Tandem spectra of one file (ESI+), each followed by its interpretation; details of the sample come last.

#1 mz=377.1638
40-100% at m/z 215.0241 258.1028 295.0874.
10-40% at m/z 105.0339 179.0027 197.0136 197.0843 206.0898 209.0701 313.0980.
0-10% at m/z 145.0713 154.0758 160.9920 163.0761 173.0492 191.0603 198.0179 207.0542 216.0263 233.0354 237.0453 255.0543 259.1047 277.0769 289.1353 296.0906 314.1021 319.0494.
Candidate ion formulas, none certain: C18H25N4O3S+ (score 0.17, explains 98%). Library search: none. RT = 4.6 min

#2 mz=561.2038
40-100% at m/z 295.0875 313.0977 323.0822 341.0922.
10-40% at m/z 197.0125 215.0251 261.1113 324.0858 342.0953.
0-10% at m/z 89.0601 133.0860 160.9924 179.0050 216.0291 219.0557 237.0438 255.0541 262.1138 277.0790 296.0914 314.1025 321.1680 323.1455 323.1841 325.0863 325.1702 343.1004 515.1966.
Candidate ion formulas, none certain: C27H33N2O11+ (score 0.09, explains 100%). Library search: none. RT = 4.6 min

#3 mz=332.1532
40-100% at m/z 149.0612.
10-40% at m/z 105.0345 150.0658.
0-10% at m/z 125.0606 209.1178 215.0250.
Likely Diethylene glycol dibenzoate, O=C(OCCOCCOC(=O)c1ccccc1)c1ccccc1 (C18H18O5, [M+NH4]+). A better scan would help confirm this. Estimated probability 0.83. RT = 4.3 min.
Annotated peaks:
  209.1178 C12H17O3+
  149.0612 C9H9O2+ (piece *CCOC(=O)c1ccccc1)
  105.0345 C7H5O+ benzoyl
Ranked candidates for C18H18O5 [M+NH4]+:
  Diethylene glycol dibenzoate, O=C(OCCOCCOC(=O)c1ccccc1)c1ccccc1 (83%)
  none of these (17%)

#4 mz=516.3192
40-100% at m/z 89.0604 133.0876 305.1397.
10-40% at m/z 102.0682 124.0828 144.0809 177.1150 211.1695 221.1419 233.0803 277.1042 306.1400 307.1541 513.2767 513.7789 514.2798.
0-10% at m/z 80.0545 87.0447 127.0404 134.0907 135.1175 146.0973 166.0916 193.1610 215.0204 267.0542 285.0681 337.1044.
Tentative composition C26H46NO9+. A better scan would help confirm this. RT = 3.9 min

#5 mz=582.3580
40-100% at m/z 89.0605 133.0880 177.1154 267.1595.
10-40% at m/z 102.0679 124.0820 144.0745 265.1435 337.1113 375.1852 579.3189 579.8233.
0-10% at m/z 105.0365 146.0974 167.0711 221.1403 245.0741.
Tentative composition C38H48NO4+. This ion alone may not settle the call. Estimated probability 0.66. RT = 4.1 min.
Annotated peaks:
  267.1595 C15H23O4+
  265.1435 C15H21O4+
  167.0711 C9H11O3+
  146.0974 C10H12N+

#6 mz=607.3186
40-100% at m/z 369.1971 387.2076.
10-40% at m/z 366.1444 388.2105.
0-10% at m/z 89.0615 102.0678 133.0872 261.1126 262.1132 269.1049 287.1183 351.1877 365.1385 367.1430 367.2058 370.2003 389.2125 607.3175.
Tentative composition C33H43N4O7+. A better scan would help confirm this. Estimated probability 0.55. RT = 4.7 min.
Annotated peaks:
  607.3175 C33H43N4O7+ (precursor)
  366.1444 C20H20N3O4+
  287.1183 C19H15N2O+

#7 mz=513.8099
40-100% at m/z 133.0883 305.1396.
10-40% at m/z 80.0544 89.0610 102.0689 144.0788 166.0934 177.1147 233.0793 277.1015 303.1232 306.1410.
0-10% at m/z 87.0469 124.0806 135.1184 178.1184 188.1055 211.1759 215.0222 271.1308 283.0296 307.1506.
Small ions: 135.1184 C10H15+, 89.0610 C4H9O2+. No confident formula. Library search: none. RT = 3.9 min

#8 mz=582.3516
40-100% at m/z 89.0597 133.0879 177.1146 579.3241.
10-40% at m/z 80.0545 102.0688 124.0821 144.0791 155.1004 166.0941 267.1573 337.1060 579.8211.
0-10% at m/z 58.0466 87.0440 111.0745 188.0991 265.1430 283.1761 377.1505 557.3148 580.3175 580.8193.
Small ions: 89.0597 C4H9O2+, 87.0440 C4H7O2+. No confident formula. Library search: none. RT = 4.1 min

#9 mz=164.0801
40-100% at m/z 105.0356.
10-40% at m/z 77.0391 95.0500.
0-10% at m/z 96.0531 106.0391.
Tentative composition C10H11O2+. The selected precursor is its M+1 isotope peak. RT = 4.5 min

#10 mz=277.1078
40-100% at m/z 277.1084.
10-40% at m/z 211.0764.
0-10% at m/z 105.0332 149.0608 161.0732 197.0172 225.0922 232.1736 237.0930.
Tentative composition C13H18NaO5+. A better scan would help confirm this. RT = 3.9 min

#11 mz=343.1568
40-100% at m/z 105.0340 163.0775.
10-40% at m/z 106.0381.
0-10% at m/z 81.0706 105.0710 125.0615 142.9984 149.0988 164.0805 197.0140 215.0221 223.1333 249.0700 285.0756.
[M+H]+ of C20H22O5; best candidate, uncertain: Di(propylene glycol) dibenzoate, CC(COCC(C)OC(=O)c1ccccc1)OC(=O)c1ccccc1. Likely class: Benzene and substituted derivatives. Estimated probability 0.59. RT = 4.5 min.
Annotated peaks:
  285.0756 C16H13O5+ (loss of C4H10)
  223.1333 C13H19O3+
  163.0775 C10H11O2+
  142.9984 C5H3O5+
  125.0615 C7H9O2+
  105.0710 C8H9+
  105.0340 C7H5O+
  81.0706 C6H9+
Ranked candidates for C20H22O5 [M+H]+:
  Di(propylene glycol) dibenzoate, CC(COCC(C)OC(=O)c1ccccc1)OC(=O)c1ccccc1 (59%)
  2-(2-benzoyloxypropoxy)propyl benzoate, CC(COC(=O)c1ccccc1)OCC(C)OC(=O)c1ccccc1 (11%)
  3-(3-benzoyloxypropoxy)propyl benzoate, O=C(OCCCOCCCOC(=O)c1ccccc1)c1ccccc1 (10%)
  2-(1-benzoyloxypropan-2-yloxy)propyl benzoate, CC(COC(=O)c1ccccc1)OC(C)COC(=O)c1ccccc1 (9%)
  none of these (11%)

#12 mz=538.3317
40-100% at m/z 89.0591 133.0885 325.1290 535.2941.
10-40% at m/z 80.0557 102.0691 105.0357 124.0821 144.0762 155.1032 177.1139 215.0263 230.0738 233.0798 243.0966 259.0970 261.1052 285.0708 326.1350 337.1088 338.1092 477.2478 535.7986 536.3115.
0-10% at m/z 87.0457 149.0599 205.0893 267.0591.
Small ions: 89.0591 C4H9O2+, 87.0457 C4H7O2+. No confident formula. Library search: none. RT = 4.0 min

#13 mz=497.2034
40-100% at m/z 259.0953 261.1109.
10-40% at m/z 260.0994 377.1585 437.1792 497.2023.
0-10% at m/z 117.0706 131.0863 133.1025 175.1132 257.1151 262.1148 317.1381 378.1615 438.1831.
C22H34NaO11+; most likely C22H34O11 as [M+Na]+. No structure assigned. A better scan would help confirm this. Estimated probability 0.89. RT = 4.8 min.
Annotated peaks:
  497.2023 C22H34NaO11+ (precursor)
  437.1792 C20H30NaO9+ (loss of C2H4O2)
  317.1381 C16H22NaO5+
  175.1132 C12H15O+
  117.0706 C9H9+

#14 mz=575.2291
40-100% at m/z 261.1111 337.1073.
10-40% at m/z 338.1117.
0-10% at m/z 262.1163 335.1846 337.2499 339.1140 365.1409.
Tentative composition C31H36NaO9+. Estimated probability 0.60. RT = 4.5 min

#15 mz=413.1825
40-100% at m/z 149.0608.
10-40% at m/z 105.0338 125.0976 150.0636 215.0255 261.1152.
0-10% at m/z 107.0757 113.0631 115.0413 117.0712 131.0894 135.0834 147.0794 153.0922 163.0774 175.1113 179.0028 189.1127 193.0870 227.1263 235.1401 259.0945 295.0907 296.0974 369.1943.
Tentative composition C20H29O9+. Estimated probability 0.66. RT = 4.8 min.
Annotated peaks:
  369.1943 C19H29O7+ (loss of CO2)
  261.1152 C15H17O4+
  227.1263 C12H19O4+
  193.0870 C11H13O3+
  189.1127 C9H17O4+
  175.1113 C12H15O+
  163.0774 C10H11O2+
  153.0922 C9H13O2+
  149.0608 C9H9O2+
  147.0794 C10H11O+
  125.0976 C8H13O+
  117.0712 C9H9+
  105.0338 C7H5O+

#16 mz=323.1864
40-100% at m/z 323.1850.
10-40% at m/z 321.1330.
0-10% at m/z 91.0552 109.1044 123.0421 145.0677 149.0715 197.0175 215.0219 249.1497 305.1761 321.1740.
Tentative composition C18H27O5+. A better scan would help confirm this. RT = 4.1 min

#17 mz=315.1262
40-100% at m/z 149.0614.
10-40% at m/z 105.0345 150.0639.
[M+H]+ of C18H18O5; probably Diethylene glycol dibenzoate, O=C(OCCOCCOC(=O)c1ccccc1)c1ccccc1 or a near isomer. Estimated probability 0.89. RT = 4.0 min.
Annotated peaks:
  149.0614 C9H9O2+
  105.0345 C7H5O+
Ranked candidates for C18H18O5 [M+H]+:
  Diethylene glycol dibenzoate, O=C(OCCOCCOC(=O)c1ccccc1)c1ccccc1 (48%)
  none of these (52%)

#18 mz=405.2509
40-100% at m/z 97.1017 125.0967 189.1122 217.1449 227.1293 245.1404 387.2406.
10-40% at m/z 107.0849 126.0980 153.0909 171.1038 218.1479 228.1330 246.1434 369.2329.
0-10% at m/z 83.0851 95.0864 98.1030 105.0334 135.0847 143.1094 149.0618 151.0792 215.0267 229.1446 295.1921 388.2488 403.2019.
Tentative composition C20H37O8+. RT = 4.7 min.
Annotated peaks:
  387.2406 C20H35O7+ (loss of H2O)
  295.1921 C17H27O4+
  245.1404 C12H21O5+
  229.1446 C12H21O4+
  227.1293 C12H19O4+
  217.1449 C11H21O4+
  189.1122 C9H17O4+
  171.1038 C9H15O3+
  153.0909 C9H13O2+
  149.0618 C9H9O2+
  125.0967 C8H13O+
  107.0849 C8H11+
  105.0334 C7H5O+
  97.1017 C7H13+
  95.0864 C7H11+
  83.0851 C6H11+

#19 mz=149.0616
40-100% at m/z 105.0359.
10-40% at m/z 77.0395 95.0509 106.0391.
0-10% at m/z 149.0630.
The ion is C9H9O2+. A better scan would help confirm this. Some main peaks are unassigned, so the spectrum may be mixed. RT = 4.0 min

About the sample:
Organism or sample type: Homo sapiens
Instrument: maXis
Preparation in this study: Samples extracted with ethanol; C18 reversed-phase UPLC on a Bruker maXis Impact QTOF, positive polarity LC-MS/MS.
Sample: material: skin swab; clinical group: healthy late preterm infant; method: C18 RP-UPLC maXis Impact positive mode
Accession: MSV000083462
